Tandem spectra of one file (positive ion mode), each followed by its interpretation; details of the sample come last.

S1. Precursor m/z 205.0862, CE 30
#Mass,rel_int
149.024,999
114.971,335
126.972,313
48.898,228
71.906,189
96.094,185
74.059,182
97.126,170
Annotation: The ion is C12H13O3+. It comes off at 0.9 min.

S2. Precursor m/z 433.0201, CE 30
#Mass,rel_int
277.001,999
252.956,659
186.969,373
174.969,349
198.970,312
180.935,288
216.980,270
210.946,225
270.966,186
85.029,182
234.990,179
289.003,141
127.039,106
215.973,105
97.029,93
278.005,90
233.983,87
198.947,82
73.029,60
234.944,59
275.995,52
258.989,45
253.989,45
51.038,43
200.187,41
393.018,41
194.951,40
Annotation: Mass differences fit C6H10O5 to 270.966, C6H12O6 to 252.956. By mass alone: 127.039 C6H7O3+, 97.029 C5H5O2+, 85.029 C4H5O2+, 73.029 C3H5O2+. No confident formula. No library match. It comes off at 0.8 min.

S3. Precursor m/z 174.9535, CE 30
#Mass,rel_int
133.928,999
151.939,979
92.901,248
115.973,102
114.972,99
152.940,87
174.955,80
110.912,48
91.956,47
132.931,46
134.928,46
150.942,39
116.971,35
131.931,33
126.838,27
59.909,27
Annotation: Reads as inorganic or metal-containing ion. Confidence 0.80. It comes off at 0.9 min.

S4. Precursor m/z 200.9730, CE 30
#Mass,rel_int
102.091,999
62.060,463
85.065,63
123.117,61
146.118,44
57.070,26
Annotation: Reads as inorganic or metal-containing ion. This scan alone may not settle the call. Confidence 0.78. It comes off at 0.9 min.

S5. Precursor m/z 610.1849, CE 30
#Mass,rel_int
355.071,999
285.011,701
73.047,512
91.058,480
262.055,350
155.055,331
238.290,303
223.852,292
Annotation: Reads as siloxane background ion. This scan alone may not settle the call. Confidence 0.93. It comes off at 1.0 min.

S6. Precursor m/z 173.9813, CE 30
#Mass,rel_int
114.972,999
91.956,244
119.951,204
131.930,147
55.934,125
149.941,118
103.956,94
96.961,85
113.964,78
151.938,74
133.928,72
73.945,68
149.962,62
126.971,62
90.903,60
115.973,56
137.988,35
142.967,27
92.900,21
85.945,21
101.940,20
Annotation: Reads as inorganic or metal-containing ion. Confidence 0.80. It comes off at 1.0 min.

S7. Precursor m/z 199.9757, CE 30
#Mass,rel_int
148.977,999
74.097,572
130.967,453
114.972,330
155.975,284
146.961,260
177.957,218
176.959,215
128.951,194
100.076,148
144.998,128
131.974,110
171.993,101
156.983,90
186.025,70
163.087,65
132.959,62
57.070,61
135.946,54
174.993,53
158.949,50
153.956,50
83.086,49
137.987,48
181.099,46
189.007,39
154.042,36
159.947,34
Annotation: Reads as inorganic or metal-containing ion. Confidence 0.80. The spectrum may be mixed. It comes off at 1.0 min.

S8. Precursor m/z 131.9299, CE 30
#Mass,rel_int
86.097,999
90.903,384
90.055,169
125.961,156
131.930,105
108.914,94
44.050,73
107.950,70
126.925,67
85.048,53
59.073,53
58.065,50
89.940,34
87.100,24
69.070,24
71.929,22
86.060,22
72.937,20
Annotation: Reads as inorganic or metal-containing ion. Confidence 0.80. It comes off at 0.8 min.

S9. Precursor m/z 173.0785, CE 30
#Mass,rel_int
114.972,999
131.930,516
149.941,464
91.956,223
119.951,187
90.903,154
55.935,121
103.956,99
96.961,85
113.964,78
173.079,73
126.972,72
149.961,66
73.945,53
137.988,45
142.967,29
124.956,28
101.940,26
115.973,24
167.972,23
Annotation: Reads as inorganic or metal-containing ion. Confidence 0.80. The spectrum may be mixed. It comes off at 0.9 min.

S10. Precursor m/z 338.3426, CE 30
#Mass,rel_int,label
97.101,999,C7H13+
69.070,919,C5H9+
83.086,827,C6H11+
71.086,765,C5H11+
57.070,681,C4H9+
95.085,500,C7H11+
114.092,439,C6H12NO+
121.101,397,C9H13+
85.101,377,C6H13+
149.133,360,C11H17+
135.118,353,C10H15+
81.070,342,C6H9+
111.081,330,C7H11O+
321.316,318,C22H41O+
111.117,305,C8H15+
177.165,243,C13H21+
100.076,242,C5H10NO+
125.132,224,C9H17+
268.918,205,
222.097,201,
97.065,189,C6H9O+
139.112,163,C9H15O+
Annotation: Likely the lipid FA 22:1 amide (C22H43NO, [M+H]+). Confidence 0.88. It comes off at 1.0 min.

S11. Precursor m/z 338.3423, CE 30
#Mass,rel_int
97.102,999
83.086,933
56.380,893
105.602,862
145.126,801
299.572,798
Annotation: The ion is C22H44NO+. Some main peaks are unassigned, so the spectrum may be mixed. It comes off at 0.9 min.

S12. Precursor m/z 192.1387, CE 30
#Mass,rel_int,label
133.065,999,C9H9O+
192.140,802,precursor
58.065,307,C3H8N+
174.150,172,
168.941,137,
121.057,102,
Annotation: C12H18NO+; most likely C12H17NO as [M+H]+. No structure assigned. Confidence 0.79. It comes off at 0.9 min.

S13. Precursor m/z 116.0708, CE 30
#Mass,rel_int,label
70.065,999,C4H8N+
116.071,437,precursor
104.906,23,
Annotation: C5H10NO2+; most likely C5H9NO2 as [M+H]+. No structure assigned. Class: Carboxylic acids and derivatives. This scan alone may not settle the call. Confidence 0.75. It comes off at 0.8 min.
Structure candidates for C5H9NO2 [M+H]+, most likely first: Proline, O=C(O)C1CCCN1 (0.33); none of these (0.67)

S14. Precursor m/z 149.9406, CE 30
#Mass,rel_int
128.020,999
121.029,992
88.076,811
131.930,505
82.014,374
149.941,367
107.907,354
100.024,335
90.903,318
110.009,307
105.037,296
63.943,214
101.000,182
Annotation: Mass differences fit H2O to 131.930. No confident formula. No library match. It comes off at 0.8 min.

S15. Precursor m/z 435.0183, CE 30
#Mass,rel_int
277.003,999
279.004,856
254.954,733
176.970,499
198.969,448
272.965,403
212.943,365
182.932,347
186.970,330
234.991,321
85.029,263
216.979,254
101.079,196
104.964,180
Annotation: Reads as inorganic or metal-containing ion. Confidence 0.80. It comes off at 0.8 min.

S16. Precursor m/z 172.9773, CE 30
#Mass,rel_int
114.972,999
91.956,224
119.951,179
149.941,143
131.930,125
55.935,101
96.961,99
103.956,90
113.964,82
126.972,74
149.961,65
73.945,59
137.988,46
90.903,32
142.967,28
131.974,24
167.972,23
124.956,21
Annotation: Reads as inorganic or metal-containing ion. Confidence 0.80. It comes off at 1.0 min.

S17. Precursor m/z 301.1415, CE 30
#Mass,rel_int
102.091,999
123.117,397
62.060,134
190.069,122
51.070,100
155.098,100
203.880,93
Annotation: The ion is C16H22NaO4+. Another ion of the same compound would help confirm this. Some main peaks are unassigned, so the spectrum may be mixed. It comes off at 0.9 min.

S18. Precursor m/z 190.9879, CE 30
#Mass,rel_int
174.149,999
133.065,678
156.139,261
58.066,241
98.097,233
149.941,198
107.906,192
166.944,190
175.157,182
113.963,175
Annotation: Reads as inorganic or metal-containing ion. This scan alone may not settle the call. Confidence 0.78. It comes off at 0.9 min.

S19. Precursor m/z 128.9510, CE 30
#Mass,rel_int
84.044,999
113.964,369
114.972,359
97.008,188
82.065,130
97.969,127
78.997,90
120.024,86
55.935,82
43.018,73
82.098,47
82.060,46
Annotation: No confident formula. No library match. It comes off at 0.9 min.

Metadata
Instrument: Thermo Orbitrap Exploris 120
Study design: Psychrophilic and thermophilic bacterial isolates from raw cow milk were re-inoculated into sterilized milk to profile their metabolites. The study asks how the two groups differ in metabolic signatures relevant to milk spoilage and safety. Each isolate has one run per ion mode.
Group: psychrophile
Method: positive ion mode
Treatment: psychrophilic isolate inoculated, 6.5 C for 10 days
Strain: isolate B61
Material: sterilized milk culture
Data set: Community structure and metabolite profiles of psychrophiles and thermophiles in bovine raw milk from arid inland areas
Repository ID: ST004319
